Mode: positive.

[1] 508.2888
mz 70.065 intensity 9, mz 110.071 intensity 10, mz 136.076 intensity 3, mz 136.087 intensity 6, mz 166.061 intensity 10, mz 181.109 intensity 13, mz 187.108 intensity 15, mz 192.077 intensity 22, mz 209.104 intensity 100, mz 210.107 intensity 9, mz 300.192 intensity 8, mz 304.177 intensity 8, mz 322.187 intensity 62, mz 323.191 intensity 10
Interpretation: Main product ions: 322.187 C15H24N5O3+, 209.104 C9H13N4O2+, 192.077 C9H10N3O2+. Likely formula C23H37N7O6 ([M+H]+, ion C23H38N7O6+). Estimated probability 0.82. Retention 1.1 min.

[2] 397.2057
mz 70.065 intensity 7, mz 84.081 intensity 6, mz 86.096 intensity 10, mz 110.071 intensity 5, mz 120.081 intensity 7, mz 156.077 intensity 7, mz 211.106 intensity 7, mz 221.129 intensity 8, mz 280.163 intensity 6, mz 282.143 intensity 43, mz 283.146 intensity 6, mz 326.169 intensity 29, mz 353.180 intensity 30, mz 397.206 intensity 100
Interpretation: Peaks explained: 353.180 C14H26N4NaO5+, 282.143 C11H21N3NaO4+. Ion formula probably C16H30N4NaO6+. Estimated probability 0.55. Retention 1.0 min.

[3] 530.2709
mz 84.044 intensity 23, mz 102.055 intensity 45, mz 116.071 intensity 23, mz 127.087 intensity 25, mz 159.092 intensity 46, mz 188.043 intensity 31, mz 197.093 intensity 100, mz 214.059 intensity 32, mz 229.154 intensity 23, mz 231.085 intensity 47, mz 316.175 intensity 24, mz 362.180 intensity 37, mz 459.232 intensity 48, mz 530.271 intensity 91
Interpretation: Ion formula probably C23H37N7NaO6+. Another ion of the same compound would help confirm this. Estimated probability 0.71. Retention 1.0 min.

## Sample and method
Organism: Homo sapiens
Instrument: Q Exactive
Study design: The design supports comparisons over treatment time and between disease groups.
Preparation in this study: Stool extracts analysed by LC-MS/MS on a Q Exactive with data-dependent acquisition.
Clinical group: Crohn's disease
Time: week 2
Material: feces
Project: Untargeted Metabolomics Samples UCSD
Keywords: untargeted metabolomics, LCMS
